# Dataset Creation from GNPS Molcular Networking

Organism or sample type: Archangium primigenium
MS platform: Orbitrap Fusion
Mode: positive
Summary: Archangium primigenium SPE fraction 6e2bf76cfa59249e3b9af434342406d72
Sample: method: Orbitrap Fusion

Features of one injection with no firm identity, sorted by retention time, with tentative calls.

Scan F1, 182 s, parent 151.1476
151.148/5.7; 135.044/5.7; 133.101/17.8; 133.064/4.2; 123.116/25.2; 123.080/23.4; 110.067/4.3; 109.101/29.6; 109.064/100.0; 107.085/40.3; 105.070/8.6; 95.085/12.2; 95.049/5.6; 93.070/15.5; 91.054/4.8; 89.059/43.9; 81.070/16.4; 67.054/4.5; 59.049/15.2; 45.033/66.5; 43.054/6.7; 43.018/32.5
Tentative composition C11H19+. Much of the strong signal is not assigned to this ion.

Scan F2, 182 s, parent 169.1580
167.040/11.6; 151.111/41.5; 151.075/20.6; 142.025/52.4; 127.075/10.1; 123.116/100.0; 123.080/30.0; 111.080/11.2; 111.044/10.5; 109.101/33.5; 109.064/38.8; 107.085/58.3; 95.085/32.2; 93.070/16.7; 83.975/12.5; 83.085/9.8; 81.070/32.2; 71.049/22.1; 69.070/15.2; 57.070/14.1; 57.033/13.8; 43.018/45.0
Ion C11H21O+, likely [M+H]+ of C11H20O; structure open.
Annotated peaks: 43.018: C2H3O+ (loss of C9H18); 57.033: C3H5O+ (loss of C8H16); 57.070: C4H9+ (loss of C7H12O); 69.070: C5H9+ (loss of C6H12O); 71.049: C4H7O+ (loss of C7H14); 81.070: C6H9+ (loss of C5H12O); 83.085: C6H11+ (loss of C5H10O); 95.085: C7H11+ (loss of C4H10O); 107.085: C8H11+ (loss of C3H10O); 109.101: C8H13+ (loss of C3H8O); 111.080: C7H11O+ (loss of C4H10); 123.116: C9H15+ (loss of C2H6O)

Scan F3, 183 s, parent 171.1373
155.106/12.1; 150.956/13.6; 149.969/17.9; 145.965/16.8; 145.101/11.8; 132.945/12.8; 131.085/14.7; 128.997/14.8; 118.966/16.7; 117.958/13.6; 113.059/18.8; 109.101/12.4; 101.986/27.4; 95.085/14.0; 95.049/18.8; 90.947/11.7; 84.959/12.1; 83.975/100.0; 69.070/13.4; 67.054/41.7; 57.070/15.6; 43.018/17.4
Ion C10H19O2+, likely [M+H]+ of C10H18O2; structure open. Much of the strong signal is not assigned to this ion.

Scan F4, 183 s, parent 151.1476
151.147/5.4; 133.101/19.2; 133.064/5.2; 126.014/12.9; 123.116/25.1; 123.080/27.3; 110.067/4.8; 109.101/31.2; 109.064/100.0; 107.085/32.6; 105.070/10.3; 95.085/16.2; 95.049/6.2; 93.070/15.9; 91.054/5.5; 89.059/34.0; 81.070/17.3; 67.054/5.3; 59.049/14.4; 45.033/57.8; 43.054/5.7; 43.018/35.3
Tentative composition C11H19+. Much of the strong signal is not assigned to this ion.

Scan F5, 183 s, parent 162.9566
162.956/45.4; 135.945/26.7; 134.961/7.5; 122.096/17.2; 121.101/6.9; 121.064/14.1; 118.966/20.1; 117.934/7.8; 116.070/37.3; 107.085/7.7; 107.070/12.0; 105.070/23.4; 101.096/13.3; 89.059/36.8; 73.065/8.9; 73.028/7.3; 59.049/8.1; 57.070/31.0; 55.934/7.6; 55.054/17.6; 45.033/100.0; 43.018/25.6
Precursor loses HCN to 135.945, CO2 to 118.966. Formula: undetermined. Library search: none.

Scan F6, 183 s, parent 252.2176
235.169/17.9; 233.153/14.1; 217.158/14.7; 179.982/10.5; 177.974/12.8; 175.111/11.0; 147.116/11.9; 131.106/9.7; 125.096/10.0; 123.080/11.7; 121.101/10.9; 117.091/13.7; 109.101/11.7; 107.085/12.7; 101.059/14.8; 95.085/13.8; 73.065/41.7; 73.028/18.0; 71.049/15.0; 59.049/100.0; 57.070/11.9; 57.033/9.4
Formula: undetermined. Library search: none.

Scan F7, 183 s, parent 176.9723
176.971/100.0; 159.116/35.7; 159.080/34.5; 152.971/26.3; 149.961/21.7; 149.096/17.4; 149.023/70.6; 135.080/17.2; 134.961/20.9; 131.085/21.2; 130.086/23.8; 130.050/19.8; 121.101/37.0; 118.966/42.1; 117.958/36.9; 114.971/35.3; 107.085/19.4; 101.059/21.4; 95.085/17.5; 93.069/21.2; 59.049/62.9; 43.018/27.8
Precursor loses HCN to 149.961, C2H2O to 134.961. Formula: undetermined. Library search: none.

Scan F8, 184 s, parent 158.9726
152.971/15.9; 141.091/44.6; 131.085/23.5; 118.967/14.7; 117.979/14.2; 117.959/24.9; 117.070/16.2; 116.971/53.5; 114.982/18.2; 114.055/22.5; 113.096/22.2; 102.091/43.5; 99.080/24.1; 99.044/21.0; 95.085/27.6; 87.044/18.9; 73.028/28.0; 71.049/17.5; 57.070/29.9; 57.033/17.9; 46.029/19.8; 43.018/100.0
Precursor loses CO2 to 114.982. Formula: undetermined. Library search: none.

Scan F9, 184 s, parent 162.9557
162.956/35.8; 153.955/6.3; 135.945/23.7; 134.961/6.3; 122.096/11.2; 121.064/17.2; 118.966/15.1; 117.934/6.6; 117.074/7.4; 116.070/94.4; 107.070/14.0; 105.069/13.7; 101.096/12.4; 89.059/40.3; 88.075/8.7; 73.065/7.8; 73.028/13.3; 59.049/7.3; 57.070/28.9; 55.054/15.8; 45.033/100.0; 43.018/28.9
Precursor loses HCN to 135.945, CO2 to 118.966. Formula: undetermined. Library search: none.

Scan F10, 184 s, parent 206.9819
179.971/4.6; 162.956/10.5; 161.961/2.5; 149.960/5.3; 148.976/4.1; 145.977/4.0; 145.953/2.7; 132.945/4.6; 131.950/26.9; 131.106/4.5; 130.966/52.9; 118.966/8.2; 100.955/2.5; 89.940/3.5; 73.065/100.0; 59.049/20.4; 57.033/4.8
Precursor loses C2H5NO2 to 131.950. Formula: undetermined. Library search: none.

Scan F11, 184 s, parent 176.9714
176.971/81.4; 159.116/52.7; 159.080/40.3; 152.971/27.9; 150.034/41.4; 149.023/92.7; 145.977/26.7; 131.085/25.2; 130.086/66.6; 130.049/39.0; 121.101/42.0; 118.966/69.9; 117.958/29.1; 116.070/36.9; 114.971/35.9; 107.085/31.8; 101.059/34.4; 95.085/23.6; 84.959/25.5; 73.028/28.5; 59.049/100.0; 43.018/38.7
Formula: undetermined. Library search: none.

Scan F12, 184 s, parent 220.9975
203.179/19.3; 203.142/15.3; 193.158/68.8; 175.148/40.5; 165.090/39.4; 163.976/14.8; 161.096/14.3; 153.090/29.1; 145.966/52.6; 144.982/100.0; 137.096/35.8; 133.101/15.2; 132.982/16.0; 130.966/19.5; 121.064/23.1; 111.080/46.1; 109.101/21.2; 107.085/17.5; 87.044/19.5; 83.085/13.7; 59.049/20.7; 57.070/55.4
Precursor loses C2H5NO2 to 145.966. Formula: undetermined. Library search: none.

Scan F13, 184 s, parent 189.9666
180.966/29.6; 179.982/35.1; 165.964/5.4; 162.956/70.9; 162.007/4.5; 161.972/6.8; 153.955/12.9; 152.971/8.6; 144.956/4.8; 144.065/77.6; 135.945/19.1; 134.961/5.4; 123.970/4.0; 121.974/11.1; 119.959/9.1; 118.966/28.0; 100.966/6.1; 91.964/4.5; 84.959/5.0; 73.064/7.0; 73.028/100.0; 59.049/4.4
Likely inorganic or metal-containing ion.

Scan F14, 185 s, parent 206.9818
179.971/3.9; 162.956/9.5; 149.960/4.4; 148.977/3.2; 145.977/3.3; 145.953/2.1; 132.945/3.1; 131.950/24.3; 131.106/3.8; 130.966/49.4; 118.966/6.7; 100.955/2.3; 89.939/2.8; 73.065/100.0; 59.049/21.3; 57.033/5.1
Precursor loses C2H5NO2 to 131.950. Formula: undetermined. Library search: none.

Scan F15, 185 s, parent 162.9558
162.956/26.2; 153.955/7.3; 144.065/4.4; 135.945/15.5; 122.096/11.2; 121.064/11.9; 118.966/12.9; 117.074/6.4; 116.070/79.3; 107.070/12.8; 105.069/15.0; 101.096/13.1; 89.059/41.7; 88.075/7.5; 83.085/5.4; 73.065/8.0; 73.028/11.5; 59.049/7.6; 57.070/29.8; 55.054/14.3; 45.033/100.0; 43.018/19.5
Precursor loses HCN to 135.945, CO2 to 118.966. Formula: undetermined. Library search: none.

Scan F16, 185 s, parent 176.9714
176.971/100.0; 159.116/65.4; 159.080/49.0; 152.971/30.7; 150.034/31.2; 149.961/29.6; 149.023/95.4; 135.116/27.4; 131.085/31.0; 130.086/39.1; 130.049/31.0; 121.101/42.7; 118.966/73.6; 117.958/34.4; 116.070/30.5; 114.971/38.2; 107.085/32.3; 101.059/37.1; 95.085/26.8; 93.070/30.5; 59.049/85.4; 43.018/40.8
Precursor loses HCN to 149.961. Formula: undetermined. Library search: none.

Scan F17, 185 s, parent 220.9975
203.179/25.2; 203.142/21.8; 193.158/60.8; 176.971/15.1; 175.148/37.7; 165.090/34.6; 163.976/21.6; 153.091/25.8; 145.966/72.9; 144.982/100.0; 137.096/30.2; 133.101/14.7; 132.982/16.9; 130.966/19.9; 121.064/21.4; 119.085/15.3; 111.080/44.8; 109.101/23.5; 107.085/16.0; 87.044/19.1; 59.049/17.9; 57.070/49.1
Precursor loses C2H5NO2 to 145.966. Formula: undetermined. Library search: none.

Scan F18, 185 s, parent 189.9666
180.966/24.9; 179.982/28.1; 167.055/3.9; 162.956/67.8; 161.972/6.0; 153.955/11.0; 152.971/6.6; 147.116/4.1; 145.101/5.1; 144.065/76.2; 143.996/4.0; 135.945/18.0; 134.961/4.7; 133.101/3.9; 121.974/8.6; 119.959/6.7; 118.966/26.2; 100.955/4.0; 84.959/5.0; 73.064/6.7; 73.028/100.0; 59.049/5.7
Likely inorganic or metal-containing ion.

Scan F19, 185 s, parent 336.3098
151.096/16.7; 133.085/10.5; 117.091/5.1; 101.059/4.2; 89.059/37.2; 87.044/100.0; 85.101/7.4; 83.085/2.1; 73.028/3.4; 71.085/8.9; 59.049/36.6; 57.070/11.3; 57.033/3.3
[M+NH4]+ of C18H38O4; probably Triethylene Glycol Monododecyl Ether, CCCCCCCCCCCCOCCOCCOCCO or a near isomer.
Structure candidates for C18H38O4 [M+NH4]+, most likely first: Triethylene Glycol Monododecyl Ether, CCCCCCCCCCCCOCCOCCOCCO: 0.50; not listed: 0.50
Annotated peaks: 57.070: C4H9+; 59.049: C3H7O+; 71.085: C5H11+; 85.101: C6H13+; 87.044: C4H7O2+; 101.059: C5H9O2+; 117.091: C6H13O2+; 151.096: C6H15O4+ (loss of C12H27N)

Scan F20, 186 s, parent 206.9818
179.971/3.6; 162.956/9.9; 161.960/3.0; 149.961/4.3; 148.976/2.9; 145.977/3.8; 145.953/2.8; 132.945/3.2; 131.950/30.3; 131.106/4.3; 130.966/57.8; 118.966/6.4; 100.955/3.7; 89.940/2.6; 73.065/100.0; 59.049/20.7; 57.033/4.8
Precursor loses C2H5NO2 to 131.950. Formula: undetermined. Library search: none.

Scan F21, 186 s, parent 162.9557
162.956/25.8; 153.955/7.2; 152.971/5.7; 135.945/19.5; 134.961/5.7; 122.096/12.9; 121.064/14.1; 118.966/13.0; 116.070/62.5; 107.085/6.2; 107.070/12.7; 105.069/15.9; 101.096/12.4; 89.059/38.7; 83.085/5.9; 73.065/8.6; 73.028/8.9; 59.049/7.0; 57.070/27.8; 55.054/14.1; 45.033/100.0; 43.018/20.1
Precursor loses HCN to 135.945, CO2 to 118.966. Formula: undetermined. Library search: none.

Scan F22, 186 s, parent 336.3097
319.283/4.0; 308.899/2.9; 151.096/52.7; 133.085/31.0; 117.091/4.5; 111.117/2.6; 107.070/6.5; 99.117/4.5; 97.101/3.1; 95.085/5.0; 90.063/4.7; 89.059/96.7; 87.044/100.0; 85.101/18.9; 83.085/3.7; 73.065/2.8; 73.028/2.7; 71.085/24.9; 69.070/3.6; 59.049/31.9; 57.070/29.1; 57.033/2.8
[M+NH4]+ of C18H38O4; a weak lead is Triethylene Glycol Monododecyl Ether, CCCCCCCCCCCCOCCOCCOCCO or something close to it. Likely class: Organooxygen compounds.
Structure candidates for C18H38O4 [M+NH4]+, most likely first: Triethylene Glycol Monododecyl Ether, CCCCCCCCCCCCOCCOCCOCCO: 0.50; not listed: 0.50
Annotated peaks: 57.070: C4H9+; 59.049: C3H7O+; 71.085: C5H11+; 85.101: C6H13+; 87.044: C4H7O2+; 95.085: C7H11+; 99.117: C7H15+; 107.070: C4H11O3+; 117.091: C6H13O2+; 151.096: C6H15O4+ (loss of C12H27N)
